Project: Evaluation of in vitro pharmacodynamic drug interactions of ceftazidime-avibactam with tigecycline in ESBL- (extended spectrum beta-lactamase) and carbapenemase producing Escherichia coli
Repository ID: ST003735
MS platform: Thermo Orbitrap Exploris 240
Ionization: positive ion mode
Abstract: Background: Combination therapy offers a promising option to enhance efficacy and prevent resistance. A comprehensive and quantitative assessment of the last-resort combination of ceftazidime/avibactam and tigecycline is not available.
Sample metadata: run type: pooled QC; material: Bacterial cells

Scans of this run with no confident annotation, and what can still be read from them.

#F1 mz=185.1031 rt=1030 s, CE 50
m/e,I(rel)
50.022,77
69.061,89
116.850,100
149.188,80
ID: Best ion formula, uncertain: C7H13N4O2+. A better scan would help confirm this. Some main peaks are unassigned, so the spectrum may be mixed. The spectrum may be mixed.

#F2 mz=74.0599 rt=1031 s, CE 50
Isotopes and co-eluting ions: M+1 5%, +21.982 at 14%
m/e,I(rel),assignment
41.355,6,
46.065,11,C2H8N+
48.249,5,
56.049,69,C3H6N+
56.249,7,
57.033,35,C3H5O+
57.070,8,
60.627,6,
74.060,100,precursor
ID: Likely formula C3H7NO ([M+H]+, ion C3H8NO+).
Ranked candidates for C3H7NO [M+H]+: Aminoacetone, CC(=O)CN, p=39%; Propanamide, CCC(N)=O, p=9%; 2-aminoprop-2-en-1-ol, C=C(N)CO, p=3%; something else, p=49%

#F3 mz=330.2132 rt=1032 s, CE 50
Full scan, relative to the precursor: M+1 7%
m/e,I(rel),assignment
70.065,45,C4H8N+
84.081,100,C5H10N+
162.212,16,
228.415,50,
ID: Likely formula C14H27N5O4 ([M+H]+, ion C14H28N5O4+). A better scan would help confirm this.

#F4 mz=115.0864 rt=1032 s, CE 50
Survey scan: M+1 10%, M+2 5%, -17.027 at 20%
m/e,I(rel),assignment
67.899,5,
70.065,100,C4H8N+
70.882,6,
115.087,12,precursor
ID: Likely formula C5H10N2O ([M+H]+, ion C5H11N2O+). Likely class: Carboxylic acids and derivatives.
Ranked candidates for C5H10N2O [M+H]+: prolinamide, NC(=O)C1CCCN1, p=30%; 3-aminopiperidin-2-one, NC1CCCNC1=O, p=3%; something else, p=67%

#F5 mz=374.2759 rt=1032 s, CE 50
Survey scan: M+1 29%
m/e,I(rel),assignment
53.802,14,
69.488,14,
84.081,100,C5H10N+
129.102,71,C6H13N2O+
139.531,15,
146.207,16,
183.037,17,
228.418,33,
ID: Likely formula C17H35N5O4 ([M+H]+, ion C17H36N5O4+). A better scan would help confirm this.
Ranked candidates for C17H35N5O4 [M+H]+: Lys-Lys-Val, CC(C)C(NC(=O)C(CCCCN)NC(=O)C(N)CCCCN)C(=O)O, p=17%; lysylvalyllysine, CC(C)C(NC(=O)C(N)CCCCN)C(=O)NC(CCCCN)C(=O)O, p=7%; something else, p=76%

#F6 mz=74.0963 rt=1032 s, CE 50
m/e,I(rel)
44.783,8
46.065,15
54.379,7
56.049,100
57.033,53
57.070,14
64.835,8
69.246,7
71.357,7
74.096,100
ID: Likely formula C4H11N ([M+H]+, ion C4H12N+). The spectrum may be mixed.

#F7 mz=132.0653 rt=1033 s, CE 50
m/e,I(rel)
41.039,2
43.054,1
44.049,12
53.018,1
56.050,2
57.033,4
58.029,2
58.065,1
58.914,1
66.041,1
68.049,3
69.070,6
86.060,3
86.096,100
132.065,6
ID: Ion formula C5H10NO3+; adduct and structure open. Some main peaks are unassigned, so the spectrum may be mixed. The spectrum may be mixed.

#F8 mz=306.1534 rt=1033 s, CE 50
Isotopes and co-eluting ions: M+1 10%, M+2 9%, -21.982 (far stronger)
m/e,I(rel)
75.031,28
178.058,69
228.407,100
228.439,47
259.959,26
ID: Ion formula C12H21N5NaO3+; adduct and structure open. Another ion of the same compound would help confirm this. Some main peaks are unassigned, so the spectrum may be mixed.

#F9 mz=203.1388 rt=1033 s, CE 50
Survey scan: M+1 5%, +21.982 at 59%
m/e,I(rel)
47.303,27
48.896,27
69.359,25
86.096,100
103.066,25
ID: Ion formula C9H19N2O3+; adduct and structure open. A better scan would help confirm this. Some main peaks are unassigned, so the spectrum may be mixed.

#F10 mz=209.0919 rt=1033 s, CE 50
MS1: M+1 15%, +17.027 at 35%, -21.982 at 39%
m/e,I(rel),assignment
50.848,18,
59.278,21,
69.546,18,
70.065,100,C4H8N+
80.537,19,
84.045,67,C4H6NO+
181.097,30,C9H13N2O2+
ID: Ion formula C10H13N2O3+; adduct and structure open. Likely class: Carboxylic acids and derivatives.
Ranked candidates: 1,7-diazatricyclo[7.3.0.03,7]dodecane-2,6,8-trione, O=C1C2CCC(=O)N2C(=O)C2CCCN12 as [M+H]+, p=21%; Cyclo(Pro-Glu), O=C(O)CCC1NC(=O)C2CCCN2C1=O as [M+H-H2O]+, p=10%; PyroGlu-Pro, O=C1CCC(C(=O)N2CCCC2C(=O)O)N1 as [M+H-H2O]+, p=6%; something else, p=63%

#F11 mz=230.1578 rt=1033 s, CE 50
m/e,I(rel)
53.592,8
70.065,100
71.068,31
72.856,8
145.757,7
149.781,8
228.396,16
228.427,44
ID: Ion formula C11H21N2O3+; adduct and structure open. Likely class: Carboxylic acids and derivatives. What was isolated is the M+1 isotope of that ion. The spectrum may be mixed.

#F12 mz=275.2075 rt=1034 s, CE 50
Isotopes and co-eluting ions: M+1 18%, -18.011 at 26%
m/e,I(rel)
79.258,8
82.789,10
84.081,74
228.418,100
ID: Ion formula C12H27N4O3+; adduct and structure open. A better scan would help confirm this. Some main peaks are unassigned, so the spectrum may be mixed.

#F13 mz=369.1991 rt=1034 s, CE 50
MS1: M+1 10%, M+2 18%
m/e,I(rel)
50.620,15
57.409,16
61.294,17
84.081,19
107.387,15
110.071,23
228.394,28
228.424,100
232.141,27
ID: Ion formula C14H25N8O4+; adduct and structure open. A better scan would help confirm this. Some main peaks are unassigned, so the spectrum may be mixed.

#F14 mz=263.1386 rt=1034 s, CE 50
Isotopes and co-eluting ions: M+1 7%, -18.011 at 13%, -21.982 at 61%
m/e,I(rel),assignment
51.321,9,
70.065,100,C4H8N+
83.479,8,
85.264,7,
90.465,7,
105.811,8,
153.840,8,
228.425,24,
ID: Likely formula C14H18N2O3 ([M+H]+, ion C14H19N2O3+). A better scan would help confirm this.
Ranked candidates for C14H18N2O3 [M+H]+: Prolylyphenylalanine, O=C(O)C(Cc1ccccc1)NC(=O)C1CCCN1, p=29%; something else, p=71%

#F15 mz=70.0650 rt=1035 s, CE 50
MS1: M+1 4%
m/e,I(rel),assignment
41.038,1,C3H5+
43.054,1,C3H7+
70.065,100,precursor
ID: Ion formula C4H8N+; adduct and structure open. Possibly formed in the source.

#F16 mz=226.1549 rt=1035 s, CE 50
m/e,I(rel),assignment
70.065,75,C4H8N+
74.939,44,
84.081,33,C5H10N+
125.071,38,C6H9N2O+
186.005,35,
209.128,100,C11H17N2O2+
ID: Likely formula C11H19N3O2 ([M+H]+, ion C11H20N3O2+). Likely class: Carboxylic acids and derivatives. The spectrum may be mixed.
Ranked candidates for C11H19N3O2 [M+H]+: NCCCCC1NC(=O)C2CCCN2C1=O, p=30%; something else, p=70%

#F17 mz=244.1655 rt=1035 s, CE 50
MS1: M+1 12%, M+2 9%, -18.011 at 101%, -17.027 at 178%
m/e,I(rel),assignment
70.065,100,C4H8N+
84.081,45,C5H10N+
211.263,15,
222.121,14,
ID: Best ion formula, uncertain: C11H22N3O3+.
Ranked candidates for C11H21N3O3 [M+H]+: prolyllysine, NCCCCC(NC(=O)C1CCCN1)C(=O)O, p=27%; something else, p=73%

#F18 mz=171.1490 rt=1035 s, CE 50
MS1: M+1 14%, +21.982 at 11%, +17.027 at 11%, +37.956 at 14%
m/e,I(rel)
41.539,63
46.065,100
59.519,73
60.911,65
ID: Ion formula C9H19N2O+; adduct and structure open. A better scan would help confirm this. Some main peaks are unassigned, so the spectrum may be mixed.

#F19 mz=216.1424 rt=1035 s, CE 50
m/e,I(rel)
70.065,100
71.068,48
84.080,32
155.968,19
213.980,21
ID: Likely formula C10H18N2O3 ([M+H]+, ion C10H19N2O3+). Likely class: Carboxylic acids and derivatives. What was isolated is the M+1 isotope of that ion. The spectrum may be mixed.

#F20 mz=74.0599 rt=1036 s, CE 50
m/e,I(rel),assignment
46.065,14,C2H8N+
48.286,6,
52.395,9,
54.377,7,
56.049,85,C3H6N+
57.033,36,C3H5O+
74.060,100,precursor
ID: Likely formula C3H7NO ([M+H]+, ion C3H8NO+).
Ranked candidates for C3H7NO [M+H]+: Aminoacetone, CC(=O)CN, p=39%; Propanamide, CCC(N)=O, p=9%; 2-aminoprop-2-en-1-ol, C=C(N)CO, p=3%; something else, p=49%

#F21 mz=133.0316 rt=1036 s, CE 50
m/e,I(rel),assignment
44.979,28,CHS+
57.034,15,C3H5O+
61.011,88,C2H5S+
85.028,12,C4H5O2+
86.066,9,
87.026,100,C4H7S+
87.100,63,
121.852,11,
130.911,10,
133.032,33,precursor
ID: Likely formula C5H8O2S ([M+H]+, ion C5H9O2S+). The spectrum may be mixed.
Ranked candidates for C5H8O2S [M+H]+: 3-methylsulfanyloxolan-2-one, CSC1CCOC1=O, p=18%; something else, p=82%

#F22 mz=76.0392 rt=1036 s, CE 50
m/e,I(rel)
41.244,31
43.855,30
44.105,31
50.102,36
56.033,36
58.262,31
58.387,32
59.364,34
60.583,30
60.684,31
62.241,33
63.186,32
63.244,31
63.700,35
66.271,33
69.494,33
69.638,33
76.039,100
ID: Best ion formula, uncertain: C2H6NO2+. A better scan would help confirm this. Some main peaks are unassigned, so the spectrum may be mixed.

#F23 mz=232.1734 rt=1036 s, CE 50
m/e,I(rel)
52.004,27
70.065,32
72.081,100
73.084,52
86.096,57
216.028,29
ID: [M+H]+ of C11H22N2O3; a weak lead is ValylIsoleucine, CCC(C)C(NC(=O)C(N)C(C)C)C(=O)O or something close to it. Likely class: Carboxylic acids and derivatives. What was isolated is the M+1 isotope of that ion.

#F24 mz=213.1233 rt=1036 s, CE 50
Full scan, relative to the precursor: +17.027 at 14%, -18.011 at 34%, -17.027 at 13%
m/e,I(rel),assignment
66.960,71,
70.066,97,C4H8N+
93.462,76,
139.123,100,C8H15N2+
ID: Ion formula C10H17N2O3+; adduct and structure open. A better scan would help confirm this.

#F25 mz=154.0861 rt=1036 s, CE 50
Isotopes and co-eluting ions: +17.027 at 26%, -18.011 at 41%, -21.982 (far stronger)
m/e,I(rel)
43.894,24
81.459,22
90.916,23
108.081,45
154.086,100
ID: Ion formula C8H12NO2+; adduct and structure open. A better scan would help confirm this.
